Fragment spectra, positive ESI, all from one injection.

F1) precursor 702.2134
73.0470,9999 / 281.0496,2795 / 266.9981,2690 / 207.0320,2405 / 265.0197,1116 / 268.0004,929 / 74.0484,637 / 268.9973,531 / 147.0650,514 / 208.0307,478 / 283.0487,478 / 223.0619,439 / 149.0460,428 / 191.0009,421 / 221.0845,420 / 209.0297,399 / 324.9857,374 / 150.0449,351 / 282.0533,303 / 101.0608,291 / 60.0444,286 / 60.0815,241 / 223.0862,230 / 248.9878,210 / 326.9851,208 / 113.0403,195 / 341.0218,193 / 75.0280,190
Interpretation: Reads as siloxane background ion. tR 9.5 min.

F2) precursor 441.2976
85.0269,9999 (C2H6NaO2+) / 149.0207,7314 (C6H6NaO3+) / 126.1272,5561 / 324.9925,2232 / 305.1274,1841 / 232.1095,1644 (C14H16O3+•)
Interpretation: Composition C26H42NaO4+; not identified further. A better scan would help confirm this. tR 9.6 min.
Possible structures for C26H42O4 [M+Na]+ (probability): Diisononyl phthalate, CC(C)CCCCCCOC(=O)c1ccccc1C(=O)OCCCCCCC(C)C, p=23% | bis(2-ethylheptyl) benzene-1,2-dicarboxylate, CCCCCC(CC)COC(=O)c1ccccc1C(=O)OCC(CC)CCCCC, p=7% | bis(2,5-dimethylheptyl) benzene-1,2-dicarboxylate, CCC(C)CCC(C)COC(=O)c1ccccc1C(=O)OCC(C)CCC(C)CC, p=6% | bis(2-methyloctyl) benzene-1,2-dicarboxylate, CCCCCCC(C)COC(=O)c1ccccc1C(=O)OCC(C)CCCCCC, p=5% | CCCCC(CC)CCOC(=O)c1ccccc1C(=O)OCC(C)CCC(C)CC, p=3% | something else, p=56%

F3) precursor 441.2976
152.0602,9999 / 201.1454,5468 / 73.0458,4204 / 95.0863,4043 (C7H11+) / 273.1120,2278 / 152.0858,418
Interpretation: Likely formula C26H42O4 ([M+Na]+, ion C26H42NaO4+). Class: Benzene and substituted derivatives. A better scan would help confirm this. tR 9.6 min.
Possible structures for C26H42O4 [M+Na]+ (probability): Diisononyl phthalate, CC(C)CCCCCCOC(=O)c1ccccc1C(=O)OCCCCCCC(C)C, p=24% | Bis(3,5,5-trimethylhexyl) phthalate, CC(CCOC(=O)c1ccccc1C(=O)OCCC(C)CC(C)(C)C)CC(C)(C)C, p=5% | bis(2,6-dimethylheptyl) benzene-1,2-dicarboxylate, CC(C)CCCC(C)COC(=O)c1ccccc1C(=O)OCC(C)CCCC(C)C, p=4% | CCCCC(CC)CCOC(=O)c1ccccc1C(=O)OCC(C)CCC(C)CC, p=4% | bis(2-ethylheptyl) benzene-1,2-dicarboxylate, CCCCCC(CC)COC(=O)c1ccccc1C(=O)OCC(CC)CCCCC, p=3% | something else, p=60%

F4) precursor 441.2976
441.2957,9999 (precursor) / 315.1580,937 (C17H24NaO4+) / 316.1642,301 / 263.2020,265 / 220.1004,264 / 157.0501,193 (C7H9O4+) / 395.2410,141 / 121.0920,135 / 155.0948,61
Interpretation: Likely formula C26H42O4 ([M+Na]+, ion C26H42NaO4+). tR 9.6 min.
Possible structures for C26H42O4 [M+Na]+ (probability): Diisononyl phthalate, CC(C)CCCCCCOC(=O)c1ccccc1C(=O)OCCCCCCC(C)C, p=29% | bis(2-ethylheptyl) benzene-1,2-dicarboxylate, CCCCCC(CC)COC(=O)c1ccccc1C(=O)OCC(CC)CCCCC, p=9% | bis(2,5-dimethylheptyl) benzene-1,2-dicarboxylate, CCC(C)CCC(C)COC(=O)c1ccccc1C(=O)OCC(C)CCC(C)CC, p=7% | something else, p=55%

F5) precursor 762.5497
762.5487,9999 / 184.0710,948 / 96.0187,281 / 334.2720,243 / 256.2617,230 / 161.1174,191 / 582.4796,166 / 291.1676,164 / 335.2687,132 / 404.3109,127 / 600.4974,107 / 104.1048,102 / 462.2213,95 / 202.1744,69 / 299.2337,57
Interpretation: Neutral losses: C6H10O5 to 600.4974. Fragments with one fitting formula: 161.1174 C8H17O3+, 96.0187 C3H2N3O+. tR 9.6 min.

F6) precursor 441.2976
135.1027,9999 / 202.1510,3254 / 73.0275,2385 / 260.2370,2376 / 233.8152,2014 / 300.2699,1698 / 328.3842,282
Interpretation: Ion formula probably C26H42NaO4+. A better scan would help confirm this. tR 9.6 min.

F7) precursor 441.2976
441.2974,9999 (precursor) / 315.1559,1452 (C17H24NaO4+) / 316.1604,378 / 73.0289,376 (C3H5O2+) / 395.3256,222 / 191.1446,203 / 171.0034,123 / 389.2063,116 / 373.3849,110
Interpretation: Composition C26H42NaO4+; not identified further. Class: Benzene and substituted derivatives. A better scan would help confirm this. tR 9.6 min.
Possible structures for C26H42O4 [M+Na]+ (probability): Diisononyl phthalate, CC(C)CCCCCCOC(=O)c1ccccc1C(=O)OCCCCCCC(C)C, p=26% | bis(2,5-dimethylheptyl) benzene-1,2-dicarboxylate, CCC(C)CCC(C)COC(=O)c1ccccc1C(=O)OCC(C)CCC(C)CC, p=6% | bis(2-methyloctyl) benzene-1,2-dicarboxylate, CCCCCCC(C)COC(=O)c1ccccc1C(=O)OCC(C)CCCCCC, p=5% | bis(6-methyloctyl) benzene-1,2-dicarboxylate, CCC(C)CCCCCOC(=O)c1ccccc1C(=O)OCCCCCC(C)CC, p=5% | Bis(3,5,5-trimethylhexyl) phthalate, CC(CCOC(=O)c1ccccc1C(=O)OCCC(C)CC(C)(C)C)CC(C)(C)C, p=5% | something else, p=53%

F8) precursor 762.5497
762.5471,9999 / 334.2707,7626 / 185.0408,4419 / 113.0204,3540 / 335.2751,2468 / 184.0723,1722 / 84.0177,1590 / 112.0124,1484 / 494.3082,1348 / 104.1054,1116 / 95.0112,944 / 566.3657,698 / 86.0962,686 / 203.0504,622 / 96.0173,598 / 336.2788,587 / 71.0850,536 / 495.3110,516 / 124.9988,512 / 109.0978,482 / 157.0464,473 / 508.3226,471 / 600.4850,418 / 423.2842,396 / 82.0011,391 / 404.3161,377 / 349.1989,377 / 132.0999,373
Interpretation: Fragments with one fitting formula: 86.0962 C5H12N+, 71.0850 C5H11+. tR 9.5 min.

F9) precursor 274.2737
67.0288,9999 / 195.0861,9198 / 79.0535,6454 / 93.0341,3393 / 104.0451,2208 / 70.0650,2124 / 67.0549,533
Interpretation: Ion formula probably C16H36NO2+. Some main peaks are unassigned, so the spectrum may be mixed. tR 9.4 min.

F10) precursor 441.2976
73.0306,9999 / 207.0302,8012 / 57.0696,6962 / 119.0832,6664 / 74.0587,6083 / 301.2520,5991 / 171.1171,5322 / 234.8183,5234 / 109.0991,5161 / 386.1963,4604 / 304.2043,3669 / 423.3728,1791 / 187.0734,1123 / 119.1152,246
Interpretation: Ion formula probably C26H42NaO4+. tR 9.4 min.

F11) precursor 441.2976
55.0547,9999 (C4H7+) / 73.0276,7558 (C3H5O2+) / 256.2070,7426 / 208.1098,4594 (C12H16O3+•) / 169.1035,588 / 333.0006,512
Interpretation: Composition C26H42NaO4+; not identified further. A better scan would help confirm this. tR 9.7 min.
Possible structures for C26H42O4 [M+Na]+ (probability): Diisononyl phthalate, CC(C)CCCCCCOC(=O)c1ccccc1C(=O)OCCCCCCC(C)C, p=23% | bis(2-ethylheptyl) benzene-1,2-dicarboxylate, CCCCCC(CC)COC(=O)c1ccccc1C(=O)OCC(CC)CCCCC, p=7% | bis(2,5-dimethylheptyl) benzene-1,2-dicarboxylate, CCC(C)CCC(C)COC(=O)c1ccccc1C(=O)OCC(C)CCC(C)CC, p=6% | bis(2-methyloctyl) benzene-1,2-dicarboxylate, CCCCCCC(C)COC(=O)c1ccccc1C(=O)OCC(C)CCCCCC, p=5% | CCCCC(CC)CCOC(=O)c1ccccc1C(=O)OCC(C)CCC(C)CC, p=3% | something else, p=56%

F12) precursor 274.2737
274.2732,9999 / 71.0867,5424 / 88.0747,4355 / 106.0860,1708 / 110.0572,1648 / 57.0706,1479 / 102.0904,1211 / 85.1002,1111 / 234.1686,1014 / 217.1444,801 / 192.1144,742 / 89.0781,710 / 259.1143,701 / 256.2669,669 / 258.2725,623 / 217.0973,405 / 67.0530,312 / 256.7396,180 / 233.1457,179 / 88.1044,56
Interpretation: Composition C16H36NO2+; not identified further. tR 9.4 min.

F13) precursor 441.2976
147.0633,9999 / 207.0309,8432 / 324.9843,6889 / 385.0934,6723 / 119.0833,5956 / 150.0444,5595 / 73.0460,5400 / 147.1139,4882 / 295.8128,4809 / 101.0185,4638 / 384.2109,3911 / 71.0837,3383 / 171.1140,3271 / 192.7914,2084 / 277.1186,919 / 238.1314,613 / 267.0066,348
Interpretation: Ion formula probably C26H42NaO4+. Some main peaks are unassigned, so the spectrum may be mixed. tR 9.4 min.

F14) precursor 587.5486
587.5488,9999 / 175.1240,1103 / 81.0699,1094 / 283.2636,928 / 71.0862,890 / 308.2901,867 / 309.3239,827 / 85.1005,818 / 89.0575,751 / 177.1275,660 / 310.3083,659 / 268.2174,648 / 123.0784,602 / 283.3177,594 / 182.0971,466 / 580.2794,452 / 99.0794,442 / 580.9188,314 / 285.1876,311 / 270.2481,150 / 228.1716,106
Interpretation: Ion formula probably C36H72N2NaO2+. Another ion of the same compound would help confirm this. tR 9.4 min.

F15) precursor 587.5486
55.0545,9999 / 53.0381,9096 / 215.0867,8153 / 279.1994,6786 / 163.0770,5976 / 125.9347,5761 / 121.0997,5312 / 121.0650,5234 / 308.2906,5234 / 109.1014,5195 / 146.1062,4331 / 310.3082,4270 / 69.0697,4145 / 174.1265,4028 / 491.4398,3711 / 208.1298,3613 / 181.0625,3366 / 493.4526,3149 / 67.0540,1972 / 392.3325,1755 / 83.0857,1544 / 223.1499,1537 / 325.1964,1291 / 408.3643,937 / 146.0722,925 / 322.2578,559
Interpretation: Ion formula probably C36H72N2NaO2+. Another ion of the same compound would help confirm this. tR 9.4 min.

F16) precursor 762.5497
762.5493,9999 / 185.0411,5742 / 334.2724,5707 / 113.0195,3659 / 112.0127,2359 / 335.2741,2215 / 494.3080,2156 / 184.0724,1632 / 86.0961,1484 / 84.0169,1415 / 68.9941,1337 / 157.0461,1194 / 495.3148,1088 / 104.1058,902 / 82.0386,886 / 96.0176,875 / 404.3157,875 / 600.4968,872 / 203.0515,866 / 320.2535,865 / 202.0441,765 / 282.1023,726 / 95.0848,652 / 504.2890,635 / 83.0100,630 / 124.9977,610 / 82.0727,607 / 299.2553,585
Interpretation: Neutral losses: C6H10O5 to 600.4968. Fragments with one fitting formula: 95.0848 C7H11+, 86.0961 C5H12N+. tR 9.5 min.

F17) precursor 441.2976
123.1163,9999 (C9H15+) / 109.1031,3181 / 177.1375,2173 / 360.2163,2110 / 249.1516,1783 / 73.0276,1719 (C3H5O2+) / 342.4135,1339 / 116.1301,275
Interpretation: Tentatively Diisononyl phthalate, CC(C)CCCCCCOC(=O)c1ccccc1C(=O)OCCCCCCC(C)C or a related isomer (C26H42O4, [M+Na]+). A better scan would help confirm this. tR 9.6 min.
Possible structures for C26H42O4 [M+Na]+ (probability): Diisononyl phthalate, CC(C)CCCCCCOC(=O)c1ccccc1C(=O)OCCCCCCC(C)C, p=28% | something else, p=72%

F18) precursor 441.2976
73.0279,9999 (C3H5O2+) / 161.1197,7338 / 148.1099,3684 / 79.0541,3466 (C6H7+) / 328.2997,2932 / 259.0563,2802 / 173.1322,2517 (C13H17+) / 184.0345,1803 / 173.0904,484
Interpretation: Likely formula C26H42O4 ([M+Na]+, ion C26H42NaO4+). Class: Benzene and substituted derivatives. A better scan would help confirm this. tR 9.6 min.
Possible structures for C26H42O4 [M+Na]+ (probability): Diisononyl phthalate, CC(C)CCCCCCOC(=O)c1ccccc1C(=O)OCCCCCCC(C)C, p=24% | Bis(3,5,5-trimethylhexyl) phthalate, CC(CCOC(=O)c1ccccc1C(=O)OCCC(C)CC(C)(C)C)CC(C)(C)C, p=4% | CCCCC(CC)CCOC(=O)c1ccccc1C(=O)OCC(C)CCC(C)CC, p=3% | 2-O-(6-methyloctyl) 1-O-nonyl benzene-1,2-dicarboxylate, CCCCCCCCCOC(=O)c1ccccc1C(=O)OCCCCCC(C)CC, p=3% | CCCC(C)CC(C)COC(=O)c1ccccc1C(=O)OCCCC(C)CC(C)C, p=3% | something else, p=63%

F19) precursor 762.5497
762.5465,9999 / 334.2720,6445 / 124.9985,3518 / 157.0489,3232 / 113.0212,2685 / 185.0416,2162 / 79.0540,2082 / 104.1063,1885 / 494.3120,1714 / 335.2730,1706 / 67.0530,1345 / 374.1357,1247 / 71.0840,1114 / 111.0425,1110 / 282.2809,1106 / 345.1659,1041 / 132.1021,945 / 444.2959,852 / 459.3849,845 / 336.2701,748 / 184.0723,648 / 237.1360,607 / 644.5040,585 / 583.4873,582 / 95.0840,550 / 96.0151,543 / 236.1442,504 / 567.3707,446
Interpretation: Fragments with one fitting formula: 132.1021 C6H14NO2+, 104.1063 C5H14NO+, 79.0540 C6H7+. tR 9.6 min.

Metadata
Sample origin: Tunicata
Instrument: 6545 Q-TOF LC/MS
Preparation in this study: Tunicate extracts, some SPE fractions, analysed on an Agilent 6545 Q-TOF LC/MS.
Material: tunicate
Method: Agilent 6545 Q-TOF LC/MS
Title: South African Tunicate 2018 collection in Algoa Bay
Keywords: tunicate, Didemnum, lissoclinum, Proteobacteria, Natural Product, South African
